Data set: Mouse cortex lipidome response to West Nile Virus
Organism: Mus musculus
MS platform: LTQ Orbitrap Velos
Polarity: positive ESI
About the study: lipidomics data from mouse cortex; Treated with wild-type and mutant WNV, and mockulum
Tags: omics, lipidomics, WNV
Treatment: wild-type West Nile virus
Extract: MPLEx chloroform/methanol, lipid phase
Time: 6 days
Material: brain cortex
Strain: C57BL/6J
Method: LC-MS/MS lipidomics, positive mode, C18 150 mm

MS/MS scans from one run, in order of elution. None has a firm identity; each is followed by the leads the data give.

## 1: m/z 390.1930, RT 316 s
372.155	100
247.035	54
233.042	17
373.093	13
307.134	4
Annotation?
Composition C21H29ClN3O2+; not identified further. This scan alone may not settle the call. Much of the strong signal is not assigned to this ion.

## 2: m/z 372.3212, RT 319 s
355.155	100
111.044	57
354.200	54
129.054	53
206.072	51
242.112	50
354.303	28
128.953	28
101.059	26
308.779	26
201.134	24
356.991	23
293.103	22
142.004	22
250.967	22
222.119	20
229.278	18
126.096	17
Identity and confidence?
Small ions: 111.044 C6H7O2+, 101.059 C5H9O2+.

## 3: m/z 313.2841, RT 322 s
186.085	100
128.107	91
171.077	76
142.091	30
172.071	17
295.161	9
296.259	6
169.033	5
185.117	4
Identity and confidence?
Best ion formula, uncertain: C18H37N2O2+. Much of the strong signal is not assigned to this ion.

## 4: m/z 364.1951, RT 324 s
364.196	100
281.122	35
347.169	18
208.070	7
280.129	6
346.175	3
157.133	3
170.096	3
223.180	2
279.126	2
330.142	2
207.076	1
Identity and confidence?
Mass differences fit NH3 to 347.169. Small ions: 170.096 C12H12N+, 157.133 C8H17N2O+. Candidate ion formulas, none certain: C15H27N5NaO4+ 0.25.

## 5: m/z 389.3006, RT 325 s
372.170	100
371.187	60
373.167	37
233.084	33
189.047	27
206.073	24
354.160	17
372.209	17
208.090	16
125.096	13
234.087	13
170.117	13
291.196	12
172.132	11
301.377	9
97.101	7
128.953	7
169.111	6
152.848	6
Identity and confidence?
Small ions: 125.096 C8H13O+, 97.101 C7H13+.

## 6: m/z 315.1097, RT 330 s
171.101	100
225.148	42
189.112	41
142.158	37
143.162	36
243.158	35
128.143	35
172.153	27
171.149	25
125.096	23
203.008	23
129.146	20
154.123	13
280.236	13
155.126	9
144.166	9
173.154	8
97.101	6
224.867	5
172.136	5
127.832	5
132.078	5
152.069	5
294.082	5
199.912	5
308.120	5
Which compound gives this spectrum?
Small ions: 171.101 C9H15O3+, 154.123 C9H16NO+, 128.143 C8H18N+, 125.096 C8H13O+, 97.101 C7H13+.

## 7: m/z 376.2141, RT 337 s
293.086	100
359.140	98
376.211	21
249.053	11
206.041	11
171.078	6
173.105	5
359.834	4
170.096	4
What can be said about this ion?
Best ion formula, uncertain: C21H31ClN3O+. This scan alone may not settle the call. Much of the strong signal is not assigned to this ion.

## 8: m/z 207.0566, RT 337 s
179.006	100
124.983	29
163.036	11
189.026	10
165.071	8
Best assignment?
Composition C12H12ClO+; not identified further. This scan alone may not settle the call. Much of the strong signal is not assigned to this ion.

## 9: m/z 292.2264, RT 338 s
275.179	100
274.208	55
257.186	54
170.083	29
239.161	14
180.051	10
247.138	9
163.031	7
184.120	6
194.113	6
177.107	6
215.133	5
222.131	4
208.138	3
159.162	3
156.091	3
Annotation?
Composition C18H30NO2+; not identified further. This scan alone may not settle the call. Much of the strong signal is not assigned to this ion.

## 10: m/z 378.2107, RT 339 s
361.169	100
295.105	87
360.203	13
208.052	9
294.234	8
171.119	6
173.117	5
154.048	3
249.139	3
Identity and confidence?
Best ion formula, uncertain: C21H31ClN3O+. What was isolated is the M+2 isotope of that ion.

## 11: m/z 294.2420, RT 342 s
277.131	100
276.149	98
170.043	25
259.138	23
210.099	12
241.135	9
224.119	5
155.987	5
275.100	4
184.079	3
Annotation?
Composition C18H32NO2+; not identified further. This scan alone may not settle the call. Much of the strong signal is not assigned to this ion.

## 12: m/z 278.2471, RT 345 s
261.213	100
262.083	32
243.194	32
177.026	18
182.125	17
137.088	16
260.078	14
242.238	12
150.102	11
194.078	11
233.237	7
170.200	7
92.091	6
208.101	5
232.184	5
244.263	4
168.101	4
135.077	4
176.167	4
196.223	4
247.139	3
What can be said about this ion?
Composition C18H32NO+; not identified further. This scan alone may not settle the call. Much of the strong signal is not assigned to this ion.

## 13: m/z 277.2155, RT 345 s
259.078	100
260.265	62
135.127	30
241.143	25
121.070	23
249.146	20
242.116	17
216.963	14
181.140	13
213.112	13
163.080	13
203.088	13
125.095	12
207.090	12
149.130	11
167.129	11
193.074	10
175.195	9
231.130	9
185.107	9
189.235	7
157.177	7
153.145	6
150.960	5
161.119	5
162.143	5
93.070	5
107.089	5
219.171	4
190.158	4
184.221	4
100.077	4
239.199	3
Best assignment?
Composition C18H29O2+; not identified further. This scan alone may not settle the call. Much of the strong signal is not assigned to this ion.

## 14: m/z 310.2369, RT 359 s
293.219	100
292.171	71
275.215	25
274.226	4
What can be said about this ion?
Composition C18H32NO3+; not identified further. This scan alone may not settle the call. Much of the strong signal is not assigned to this ion.

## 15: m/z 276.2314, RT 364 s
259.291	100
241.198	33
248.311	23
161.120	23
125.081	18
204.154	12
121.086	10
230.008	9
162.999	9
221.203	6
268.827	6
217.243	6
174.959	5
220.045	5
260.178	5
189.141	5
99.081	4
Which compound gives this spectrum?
Composition C18H30NO+; not identified further. This scan alone may not settle the call. Much of the strong signal is not assigned to this ion.

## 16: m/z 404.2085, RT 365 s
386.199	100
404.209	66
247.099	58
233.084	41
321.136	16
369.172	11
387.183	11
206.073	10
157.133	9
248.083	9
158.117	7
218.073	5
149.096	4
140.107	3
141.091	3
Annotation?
Ion C22H31ClN3O2+, likely [M+H]+ of C22H30ClN3O2; structure open. (p = 0.83).
Fragment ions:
- 404.209: C22H31ClN3O2+ precursor
- 387.183: C22H28ClN2O2+ (NH3 lost)
- 386.199: C22H29ClN3O+ (H2O lost)
- 369.172: C22H26ClN2O+ (H2O + NH3 lost)
- 321.136: C17H22ClN2O2+ (C5H9N lost)
- 248.083: C14H15ClNO+
- 247.099: C14H16ClN2+
- 233.084: C13H14ClN2+
- 218.073: C13H13ClN+
- 206.073: C12H13ClN+
- 158.117: C8H16NO2+
- 157.133: C8H17N2O+
